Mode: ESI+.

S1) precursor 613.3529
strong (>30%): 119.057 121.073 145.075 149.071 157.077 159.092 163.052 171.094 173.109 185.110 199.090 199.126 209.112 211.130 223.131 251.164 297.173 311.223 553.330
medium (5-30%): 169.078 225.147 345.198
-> Losses from the precursor: C2H4O2 to 553.330. Low-mass fragments fit 145.075 C9H9N2+. Formula: undetermined. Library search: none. Retention 6.9 min.

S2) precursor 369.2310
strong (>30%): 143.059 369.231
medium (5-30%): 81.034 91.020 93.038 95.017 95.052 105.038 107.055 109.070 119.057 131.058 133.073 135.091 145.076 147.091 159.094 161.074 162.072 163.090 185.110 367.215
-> Low-mass fragments fit 145.076 C9H9N2+, 135.091 C8H11N2+. Formula: undetermined. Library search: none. Retention 6.9 min.

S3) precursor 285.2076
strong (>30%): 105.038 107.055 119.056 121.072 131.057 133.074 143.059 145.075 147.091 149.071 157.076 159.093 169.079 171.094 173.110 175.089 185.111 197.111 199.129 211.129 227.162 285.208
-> Formula: undetermined. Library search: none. Retention 7.0 min.

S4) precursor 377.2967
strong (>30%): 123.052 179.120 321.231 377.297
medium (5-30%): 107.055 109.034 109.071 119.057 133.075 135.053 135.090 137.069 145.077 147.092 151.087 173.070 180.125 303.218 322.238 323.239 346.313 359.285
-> Formula: undetermined. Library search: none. Retention 7.0 min.

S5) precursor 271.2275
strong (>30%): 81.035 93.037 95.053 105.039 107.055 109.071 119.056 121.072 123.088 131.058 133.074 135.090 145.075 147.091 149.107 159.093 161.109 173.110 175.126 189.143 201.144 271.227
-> Formula: undetermined. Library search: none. Retention 7.0 min.

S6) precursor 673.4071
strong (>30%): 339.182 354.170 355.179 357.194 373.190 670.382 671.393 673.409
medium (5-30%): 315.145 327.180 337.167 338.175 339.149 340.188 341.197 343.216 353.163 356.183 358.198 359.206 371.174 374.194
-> Ion formula probably C40H58NaO7+. Another ion of the same compound would help confirm this. Retention 7.0 min.

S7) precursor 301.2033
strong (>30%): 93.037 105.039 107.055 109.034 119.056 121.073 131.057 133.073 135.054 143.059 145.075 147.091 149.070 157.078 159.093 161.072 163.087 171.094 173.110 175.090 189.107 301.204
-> Formula: undetermined. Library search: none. Retention 7.1 min.

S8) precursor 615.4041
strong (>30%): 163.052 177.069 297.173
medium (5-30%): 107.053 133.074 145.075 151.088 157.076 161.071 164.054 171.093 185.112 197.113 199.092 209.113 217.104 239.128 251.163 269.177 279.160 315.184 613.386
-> Formula: undetermined. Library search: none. Retention 7.1 min.

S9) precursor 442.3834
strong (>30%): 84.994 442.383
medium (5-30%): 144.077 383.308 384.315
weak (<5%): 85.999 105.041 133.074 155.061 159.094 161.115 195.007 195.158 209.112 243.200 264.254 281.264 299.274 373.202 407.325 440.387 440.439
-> Losses from the precursor: C3H9N to 383.308. Low-mass fragments fit 144.077 C5H10N3O2+. Formula: undetermined. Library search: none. Retention 7.1 min.

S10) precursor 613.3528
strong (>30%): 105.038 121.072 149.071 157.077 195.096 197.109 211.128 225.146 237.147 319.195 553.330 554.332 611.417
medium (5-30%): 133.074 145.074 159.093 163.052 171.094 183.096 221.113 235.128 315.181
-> Losses from the precursor: C2H4O2 to 553.330. Formula: undetermined. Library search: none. Retention 7.3 min.

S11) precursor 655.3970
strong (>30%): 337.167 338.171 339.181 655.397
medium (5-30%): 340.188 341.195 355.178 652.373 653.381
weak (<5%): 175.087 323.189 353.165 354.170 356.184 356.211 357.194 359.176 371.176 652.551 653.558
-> Ion formula C40H56NaO6+; adduct and structure open. Likely class: Prenol lipids. This scan alone may not settle the call. Retention 7.3 min.
Peak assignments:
339.181 C18H27O6+
340.188 C18H28O6+•
655.397 C40H56NaO6+ (precursor)

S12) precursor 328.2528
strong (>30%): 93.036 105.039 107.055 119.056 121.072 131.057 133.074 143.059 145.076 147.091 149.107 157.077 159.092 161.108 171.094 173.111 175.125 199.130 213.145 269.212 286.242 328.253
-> Losses from the precursor: C2H2O to 286.242. Formula: undetermined. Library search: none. Retention 7.3 min.

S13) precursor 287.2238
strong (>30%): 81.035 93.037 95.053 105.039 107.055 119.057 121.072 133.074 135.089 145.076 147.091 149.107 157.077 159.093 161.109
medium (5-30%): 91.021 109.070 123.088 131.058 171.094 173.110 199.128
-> Low-mass fragments fit 149.107 C9H13N2+, 145.076 C9H9N2+. Formula: undetermined. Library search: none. Retention 7.3 min.

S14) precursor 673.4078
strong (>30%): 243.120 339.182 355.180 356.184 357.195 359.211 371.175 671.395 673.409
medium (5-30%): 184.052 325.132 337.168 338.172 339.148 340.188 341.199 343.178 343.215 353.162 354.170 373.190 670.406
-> Ion formula probably C40H58NaO7+. Another ion of the same compound would help confirm this. Retention 7.4 min.

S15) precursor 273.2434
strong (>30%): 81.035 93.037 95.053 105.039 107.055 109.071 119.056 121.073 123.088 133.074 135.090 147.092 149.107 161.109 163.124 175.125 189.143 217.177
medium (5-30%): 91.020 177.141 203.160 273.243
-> Formula: undetermined. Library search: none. Retention 7.4 min.

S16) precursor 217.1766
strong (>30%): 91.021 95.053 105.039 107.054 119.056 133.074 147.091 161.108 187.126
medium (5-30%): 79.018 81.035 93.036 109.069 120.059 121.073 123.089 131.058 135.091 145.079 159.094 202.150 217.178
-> Formula: undetermined. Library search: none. Retention 7.4 min.

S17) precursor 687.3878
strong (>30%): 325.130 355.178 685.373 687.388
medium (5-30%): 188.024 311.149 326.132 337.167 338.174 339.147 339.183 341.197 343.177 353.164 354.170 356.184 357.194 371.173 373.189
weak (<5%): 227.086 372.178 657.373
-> Formula: undetermined. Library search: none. Retention 7.4 min.

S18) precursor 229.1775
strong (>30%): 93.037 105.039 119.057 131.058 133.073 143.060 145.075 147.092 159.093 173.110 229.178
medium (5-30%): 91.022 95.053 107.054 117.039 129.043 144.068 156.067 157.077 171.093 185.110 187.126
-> Formula: undetermined. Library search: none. Retention 7.6 min.

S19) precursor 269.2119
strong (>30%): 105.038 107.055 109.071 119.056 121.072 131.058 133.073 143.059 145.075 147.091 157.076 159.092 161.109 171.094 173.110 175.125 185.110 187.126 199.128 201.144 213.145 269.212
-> Formula: undetermined. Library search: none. Retention 7.6 min.

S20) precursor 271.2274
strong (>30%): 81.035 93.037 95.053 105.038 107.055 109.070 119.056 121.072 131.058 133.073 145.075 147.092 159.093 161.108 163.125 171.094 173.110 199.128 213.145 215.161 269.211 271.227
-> Formula: undetermined. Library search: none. Retention 7.6 min.

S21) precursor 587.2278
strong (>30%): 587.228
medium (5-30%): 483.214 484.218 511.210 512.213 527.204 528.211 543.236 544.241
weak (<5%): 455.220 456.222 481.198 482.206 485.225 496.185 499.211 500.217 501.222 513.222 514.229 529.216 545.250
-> Losses from the precursor: CO2 to 543.236, C2H4O2 to 527.204. Candidate ion formulas, none certain: C26H39N2O11S+, score 0.13. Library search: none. Retention 7.6 min.

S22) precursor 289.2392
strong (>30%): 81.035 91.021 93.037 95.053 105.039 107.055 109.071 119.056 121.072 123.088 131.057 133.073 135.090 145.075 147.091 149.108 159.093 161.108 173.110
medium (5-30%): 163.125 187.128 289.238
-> Low-mass fragments fit 149.108 C9H13N2+. Formula: undetermined. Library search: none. Retention 7.7 min.

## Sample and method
Organism: Sarcophyton glaucum
Acquired on: maXis
This injection: method: C18 reverse phase, ESI positive, maXis; material: soft coral tissue, dried; genotype: clade D; latitude and longitude as deposited: 7.54 N, 134.47 E; extract: dichloromethane-methanol (1:1)
Dataset: Sarcophyton coral samples from Palau
Tags: coral
MassIVE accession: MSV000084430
